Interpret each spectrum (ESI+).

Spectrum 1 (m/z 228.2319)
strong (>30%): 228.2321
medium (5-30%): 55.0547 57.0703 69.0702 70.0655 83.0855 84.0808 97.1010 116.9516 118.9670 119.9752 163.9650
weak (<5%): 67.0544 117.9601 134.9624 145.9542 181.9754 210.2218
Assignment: Likely formula C14H29NO ([M+H]+, ion C14H30NO+). Estimated probability 0.89. Retention 5.4 min.
Peaks:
  55.0547 C4H7+
  57.0703 C4H9+
  67.0544 C5H7+
  69.0702 C5H9+
  70.0655 C4H8N+
  83.0855 C6H11+
  84.0808 C5H10N+
  97.1010 C7H13+
  210.2218 C14H28N+ loss of H2O
  228.2321 C14H30NO+ precursor

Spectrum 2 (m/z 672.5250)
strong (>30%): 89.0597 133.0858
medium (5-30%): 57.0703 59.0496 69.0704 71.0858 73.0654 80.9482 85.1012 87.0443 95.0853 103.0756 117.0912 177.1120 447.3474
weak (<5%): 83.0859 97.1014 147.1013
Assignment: Tentatively CCCCCCCCCCCCCCOCCOCCOCCOCCOCCOCCOCCOCCOCCOCCO or a related isomer (C34H70O11, [M+NH4]+). Likely class: Organooxygen compounds. Estimated probability 0.58. Retention 5.4 min.
Structure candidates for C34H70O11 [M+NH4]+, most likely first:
  CCCCCCCCCCCCCCOCCOCCOCCOCCOCCOCCOCCOCCOCCOCCO (58%)
  none of these (42%)
Peaks:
  57.0703 C4H9+
  59.0496 C3H7O+
  69.0704 C5H9+
  71.0858 C5H11+
  73.0654 C4H9O+
  85.1012 C6H13+
  87.0443 C4H7O2+
  89.0597 C4H9O2+
  95.0853 C7H11+
  103.0756 C5H11O2+
  117.0912 C6H13O2+
  133.0858 C6H13O3+
  177.1120 C8H17O4+

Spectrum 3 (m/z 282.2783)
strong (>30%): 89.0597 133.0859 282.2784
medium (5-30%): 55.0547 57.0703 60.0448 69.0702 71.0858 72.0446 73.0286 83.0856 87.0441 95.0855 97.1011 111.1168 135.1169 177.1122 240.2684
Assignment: Ion formula C18H36NO+; adduct and structure open. Much of the strong signal is not assigned to this ion. Retention 5.4 min.

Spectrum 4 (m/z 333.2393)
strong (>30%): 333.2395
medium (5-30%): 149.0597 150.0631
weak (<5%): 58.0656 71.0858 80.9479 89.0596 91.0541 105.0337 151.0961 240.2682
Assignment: Ion formula probably C19H34NaO3+. This ion alone may not settle the call. Retention 5.4 min.

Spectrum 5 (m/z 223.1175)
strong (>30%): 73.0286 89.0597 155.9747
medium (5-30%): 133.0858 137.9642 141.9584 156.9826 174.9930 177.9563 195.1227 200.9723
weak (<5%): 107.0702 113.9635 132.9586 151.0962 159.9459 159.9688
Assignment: Tentatively 2-[2-[2-(2-hydroxyethoxy)ethoxy]ethoxy]ethyl formate, O=COCCOCCOCCOCCO (C9H18O6, [M+H]+). Likely class: Carboxylic acids and derivatives. Estimated probability 0.50. Retention 5.4 min.
Structure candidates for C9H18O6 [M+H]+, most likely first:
  2-[2-[2-(2-hydroxyethoxy)ethoxy]ethoxy]ethyl formate, O=COCCOCCOCCOCCO (50%)
  none of these (50%)
Peaks:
  73.0286 C3H5O2+
  89.0597 C4H9O2+
  133.0858 C6H13O3+ loss of C3H6O3
  195.1227 C8H19O5+ loss of CO

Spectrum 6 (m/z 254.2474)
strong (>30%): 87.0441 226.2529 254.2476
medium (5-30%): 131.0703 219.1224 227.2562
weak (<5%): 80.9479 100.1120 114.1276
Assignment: Ion formula probably C16H32NO+. Estimated probability 0.82. Retention 5.4 min.
Peaks:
  100.1120 C6H14N+
  226.2529 C15H32N+ loss of CO
  254.2476 C16H32NO+ precursor

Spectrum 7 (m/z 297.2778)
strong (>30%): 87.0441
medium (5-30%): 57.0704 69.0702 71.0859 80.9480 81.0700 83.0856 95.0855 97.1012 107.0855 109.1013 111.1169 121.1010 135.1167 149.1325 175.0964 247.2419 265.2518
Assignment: A weak lead: FA 18:1 methyl ester, C19H36O2, [M+H]+. Estimated probability 0.50. Retention 5.4 min.
Peaks:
  57.0704 C4H9+
  69.0702 C5H9+
  71.0859 C5H11+
  81.0700 C6H9+
  83.0856 C6H11+
  87.0441 C4H7O2+
  95.0855 C7H11+
  97.1012 C7H13+
  107.0855 C8H11+
  109.1013 C8H13+
  111.1169 C8H15+
  121.1010 C9H13+
  135.1167 C10H15+
  149.1325 C11H17+
  247.2419 C18H31+ loss of CH6O2
  265.2518 C18H33O+ loss of CH4O

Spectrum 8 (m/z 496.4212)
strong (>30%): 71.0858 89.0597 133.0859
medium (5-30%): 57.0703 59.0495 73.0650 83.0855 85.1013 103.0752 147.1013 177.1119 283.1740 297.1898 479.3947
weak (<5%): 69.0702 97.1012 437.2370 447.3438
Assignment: Tentatively 3,6,9,12,15,18-Hexaoxadotriacontan-1-ol, CCCCCCCCCCCCCCOCCOCCOCCOCCOCCOCCO or a related isomer (C26H54O7, [M+NH4]+). Likely class: Organooxygen compounds. Estimated probability 0.56. Retention 5.4 min.
Structure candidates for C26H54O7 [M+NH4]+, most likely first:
  3,6,9,12,15,18-Hexaoxadotriacontan-1-ol, CCCCCCCCCCCCCCOCCOCCOCCOCCOCCOCCO (56%)
  none of these (44%)
Peaks:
  57.0703 C4H9+
  59.0495 C3H7O+
  71.0858 C5H11+
  73.0650 C4H9O+
  83.0855 C6H11+
  85.1013 C6H13+
  103.0752 C5H11O2+
  147.1013 C7H15O3+
  283.1740 C12H27O7+
  297.1898 C13H29O7+
  479.3947 C26H55O7+ loss of NH3

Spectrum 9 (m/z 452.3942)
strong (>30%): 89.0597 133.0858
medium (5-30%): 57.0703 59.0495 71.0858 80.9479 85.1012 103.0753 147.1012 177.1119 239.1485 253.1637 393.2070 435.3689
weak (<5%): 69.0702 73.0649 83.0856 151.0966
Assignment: Tentatively CCCCCCCCCCCCCCOCCOCCOCCOCCOCCO or a related isomer (C24H50O6, [M+NH4]+). Likely class: Organooxygen compounds. Estimated probability 0.54. Retention 5.5 min.
Structure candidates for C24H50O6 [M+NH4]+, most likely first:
  CCCCCCCCCCCCCCOCCOCCOCCOCCOCCO (54%)
  none of these (46%)
Peaks:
  57.0703 C4H9+
  59.0495 C3H7O+
  69.0702 C5H9+
  71.0858 C5H11+
  73.0649 C4H9O+
  83.0856 C6H11+
  85.1012 C6H13+
  103.0753 C5H11O2+
  147.1012 C7H15O3+
  151.0966 C6H15O4+
  239.1485 C10H23O6+
  253.1637 C11H25O6+
  435.3689 C24H51O6+ loss of NH3

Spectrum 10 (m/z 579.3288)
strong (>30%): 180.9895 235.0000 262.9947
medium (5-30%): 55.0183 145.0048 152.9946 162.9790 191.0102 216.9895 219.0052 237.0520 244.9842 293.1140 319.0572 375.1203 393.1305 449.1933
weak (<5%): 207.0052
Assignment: Ion formula probably C28H52O10P+. Estimated probability 0.67. Retention 5.5 min.
Peaks:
  55.0183 C3H3O+
  145.0048 C5H6O3P+
  152.9946 C3H6O5P+
  162.9790 C4H4O5P+
  180.9895 C4H6O6P+
  191.0102 C6H8O5P+
  207.0052 C6H8O6P+
  216.9895 C7H6O6P+
  219.0052 C7H8O6P+
  235.0000 C7H8O7P+
  237.0520 C8H14O6P+
  244.9842 C8H6O7P+
  262.9947 C8H8O8P+
  293.1140 C12H22O6P+
  393.1305 C16H26O9P+
  449.1933 C20H34O9P+

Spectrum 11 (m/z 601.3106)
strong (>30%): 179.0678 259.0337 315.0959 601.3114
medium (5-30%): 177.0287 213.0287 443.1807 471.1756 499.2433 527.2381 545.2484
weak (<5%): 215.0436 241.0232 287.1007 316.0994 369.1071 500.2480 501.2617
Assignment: Likely formula C28H51O10P ([M+Na]+, ion C28H51NaO10P+). Estimated probability 0.83. Retention 5.5 min.
Peaks:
  177.0287 C4H11NaO4P+
  179.0678 C8H12NaO3+
  213.0287 C7H11NaO4P+
  215.0436 C7H13NaO4P+
  241.0232 C8H11NaO5P+
  259.0337 C8H13NaO6P+
  287.1007 C11H21NaO5P+
  315.0959 C12H21NaO6P+
  369.1071 C15H23NaO7P+
  443.1807 C19H33NaO8P+
  471.1756 C20H33NaO9P+
  501.2617 C25H42O8P+
  527.2381 C24H41NaO9P+ loss of C4H10O
  545.2484 C24H43NaO10P+ loss of C4H8
  601.3114 C28H51NaO10P+ precursor

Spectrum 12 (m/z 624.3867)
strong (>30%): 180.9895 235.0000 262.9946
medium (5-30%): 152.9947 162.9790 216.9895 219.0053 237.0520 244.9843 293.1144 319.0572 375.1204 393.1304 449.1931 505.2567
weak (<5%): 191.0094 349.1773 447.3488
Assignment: Ion formula probably C30H59NO10P+. Estimated probability 0.67. Retention 5.5 min.
Peaks:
  152.9947 C3H6O5P+
  162.9790 C4H4O5P+
  180.9895 C4H6O6P+
  191.0094 C6H8O5P+
  216.9895 C7H6O6P+
  219.0053 C7H8O6P+
  235.0000 C7H8O7P+
  237.0520 C8H14O6P+
  244.9843 C8H6O7P+
  262.9946 C8H8O8P+
  293.1144 C12H22O6P+
  319.0572 C12H16O8P+

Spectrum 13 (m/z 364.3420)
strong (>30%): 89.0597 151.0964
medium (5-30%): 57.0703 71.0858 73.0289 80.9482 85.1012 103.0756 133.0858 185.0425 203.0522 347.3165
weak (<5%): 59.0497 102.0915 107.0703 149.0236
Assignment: Tentatively 2-[2-(2-tetradecoxyethoxy)ethoxy]ethanol, CCCCCCCCCCCCCCOCCOCCOCCO or a related isomer (C20H42O4, [M+NH4]+). Likely class: Organooxygen compounds. Estimated probability 0.70. Retention 5.5 min.
Structure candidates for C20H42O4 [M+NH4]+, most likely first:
  2-[2-(2-tetradecoxyethoxy)ethoxy]ethanol, CCCCCCCCCCCCCCOCCOCCOCCO (70%)
  none of these (30%)
Peaks:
  57.0703 C4H9+
  71.0858 C5H11+
  73.0289 C3H5O2+
  85.1012 C6H13+
  103.0756 C5H11O2+
  107.0703 C4H11O3+
  151.0964 C6H15O4+
  347.3165 C20H43O4+ loss of NH3

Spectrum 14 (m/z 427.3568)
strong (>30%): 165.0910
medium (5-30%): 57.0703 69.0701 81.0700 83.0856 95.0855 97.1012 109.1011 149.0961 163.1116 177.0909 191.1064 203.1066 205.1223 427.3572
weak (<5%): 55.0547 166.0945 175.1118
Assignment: Likely formula C29H46O2 ([M+H]+, ion C29H47O2+). Likely class: Prenol lipids. Estimated probability 0.84. Retention 5.5 min.
Structure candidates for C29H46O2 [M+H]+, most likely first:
  CC(C)=CCCC(C)=CCCC(C)CCCC1(C)CCc2c(C)c(O)c(C)c(C)c2O1 (49%)
  none of these (51%)
Peaks:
  55.0547 C4H7+
  57.0703 C4H9+
  69.0701 C5H9+
  81.0700 C6H9+
  83.0856 C6H11+
  95.0855 C7H11+
  97.1012 C7H13+
  109.1011 C8H13+
  149.0961 C10H13O+
  163.1116 C11H15O+
  165.0910 C10H13O2+
  177.0909 C11H13O2+
  191.1064 C12H15O2+
  203.1066 C13H15O2+
  205.1223 C13H17O2+
  427.3572 C29H47O2+ precursor

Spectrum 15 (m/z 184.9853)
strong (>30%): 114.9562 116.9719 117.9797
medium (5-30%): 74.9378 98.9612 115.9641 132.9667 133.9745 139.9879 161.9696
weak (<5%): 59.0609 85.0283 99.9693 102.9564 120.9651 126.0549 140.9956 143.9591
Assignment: Likely inorganic or metal-containing ion. Estimated probability 0.80. Retention 5.5 min.

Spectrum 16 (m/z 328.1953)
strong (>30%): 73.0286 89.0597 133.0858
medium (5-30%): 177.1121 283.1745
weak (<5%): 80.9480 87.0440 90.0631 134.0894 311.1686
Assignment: Likely O=COCCOCCOCCOCCOCCOCCO (C13H26O8, [M+NH4]+). Likely class: Carboxylic acids and derivatives. Estimated probability 0.75. Retention 5.6 min.
Structure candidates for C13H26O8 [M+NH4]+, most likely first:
  O=COCCOCCOCCOCCOCCOCCO (75%)
  none of these (25%)
Peaks:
  73.0286 C3H5O2+
  89.0597 C4H9O2+ from *CCOCCO
  133.0858 C6H13O3+ from *CCOCCOCCO
  177.1121 C8H17O4+ from *CCOCCOCCOCCO
  283.1745 C12H27O7+ loss of CH3NO
  311.1686 C13H27O8+ loss of NH3

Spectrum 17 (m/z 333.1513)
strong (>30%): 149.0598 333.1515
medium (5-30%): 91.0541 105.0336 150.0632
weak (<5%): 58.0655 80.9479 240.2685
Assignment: Likely O=COCCOCCOCCOCCOCCOCCO (C13H26O8, [M+Na]+). Likely class: Carboxylic acids and derivatives. This ion alone may not settle the call. Estimated probability 0.70. Retention 5.6 min.
Peaks:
  91.0541 C7H7+
  105.0336 C7H5O+
  149.0598 C9H9O2+
  333.1515 C13H26NaO8+ precursor

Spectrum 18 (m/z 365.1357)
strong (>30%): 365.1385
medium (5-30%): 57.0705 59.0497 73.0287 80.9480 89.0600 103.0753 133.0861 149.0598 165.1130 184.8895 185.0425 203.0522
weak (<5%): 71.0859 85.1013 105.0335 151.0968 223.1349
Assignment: Small ions: 133.0861 C6H13O3+, 103.0753 C5H11O2+, 89.0600 C4H9O2+, 85.1013 C6H13+, 73.0287 C3H5O2+, 71.0859 C5H11+, 59.0497 C3H7O+, 57.0705 C4H9+. Retention 5.6 min.

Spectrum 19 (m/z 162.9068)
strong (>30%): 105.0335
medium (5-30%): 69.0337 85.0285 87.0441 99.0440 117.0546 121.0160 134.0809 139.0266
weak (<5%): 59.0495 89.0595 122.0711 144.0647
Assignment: Not annotated. Retention 5.7 min.

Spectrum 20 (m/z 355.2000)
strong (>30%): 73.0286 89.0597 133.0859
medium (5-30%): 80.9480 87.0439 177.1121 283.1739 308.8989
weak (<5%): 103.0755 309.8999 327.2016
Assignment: Small ions: 133.0859 C6H13O3+, 89.0597 C4H9O2+, 87.0439 C4H7O2+, 73.0286 C3H5O2+. Retention 5.7 min.

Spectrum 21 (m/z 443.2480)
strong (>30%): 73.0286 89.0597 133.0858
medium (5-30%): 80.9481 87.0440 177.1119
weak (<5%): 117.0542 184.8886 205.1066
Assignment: Likely formula C19H38O11 ([M+H]+, ion C19H39O11+). Estimated probability 0.76. Retention 5.7 min.
Structure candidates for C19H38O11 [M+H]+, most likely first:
  O=COCCOCCOCCOCCOCCOCCOCCOCCOCCO (in silico) (17%)
  O=C(O)CCOCCOCCOCCOCCOCCOCCOCCOCCO (5%)
  none of these (78%)
Peaks:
  73.0286 C3H5O2+
  87.0440 C4H7O2+
  89.0597 C4H9O2+
  133.0858 C6H13O3+
  177.1119 C8H17O4+

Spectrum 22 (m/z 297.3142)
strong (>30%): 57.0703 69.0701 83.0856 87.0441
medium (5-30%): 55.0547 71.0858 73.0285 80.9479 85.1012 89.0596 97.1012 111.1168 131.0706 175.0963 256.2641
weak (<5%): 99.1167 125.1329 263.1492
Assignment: Ion formula probably C20H41O+. Estimated probability 0.52. Retention 5.7 min.
Structure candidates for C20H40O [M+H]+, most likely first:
  phytol, CC(=CCO)CCCC(C)CCCC(C)CCCC(C)C (24%)
  none of these (76%)
Peaks:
  55.0547 C4H7+
  57.0703 C4H9+
  69.0701 C5H9+
  71.0858 C5H11+
  83.0856 C6H11+
  85.1012 C6H13+
  97.1012 C7H13+
  111.1168 C8H15+

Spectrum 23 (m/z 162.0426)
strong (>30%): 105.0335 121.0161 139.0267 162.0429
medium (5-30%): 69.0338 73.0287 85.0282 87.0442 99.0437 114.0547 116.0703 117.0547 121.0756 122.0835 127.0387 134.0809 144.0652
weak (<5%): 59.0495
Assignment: Small ions: 87.0442 C4H7O2+, 85.0282 C4H5O2+, 69.0338 C4H5O+. Retention 5.7 min.

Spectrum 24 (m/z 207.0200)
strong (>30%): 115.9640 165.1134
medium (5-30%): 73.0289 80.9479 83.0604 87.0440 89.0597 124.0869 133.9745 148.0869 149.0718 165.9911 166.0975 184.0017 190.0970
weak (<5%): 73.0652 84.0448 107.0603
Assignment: Not annotated. Retention 5.7 min.

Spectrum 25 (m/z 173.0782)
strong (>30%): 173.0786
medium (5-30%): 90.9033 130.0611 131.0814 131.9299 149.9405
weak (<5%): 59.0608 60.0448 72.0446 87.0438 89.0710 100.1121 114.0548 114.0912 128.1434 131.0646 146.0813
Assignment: Ion formula probably C6H14NaO4+. This ion alone may not settle the call. Retention 5.7 min.

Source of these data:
Source given for the study: environmental samples
MS platform: Q Exactive
Preparation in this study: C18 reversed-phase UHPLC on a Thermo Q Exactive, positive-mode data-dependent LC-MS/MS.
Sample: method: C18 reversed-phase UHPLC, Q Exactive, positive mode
Project: EMP 500 Metabolomics
Accession: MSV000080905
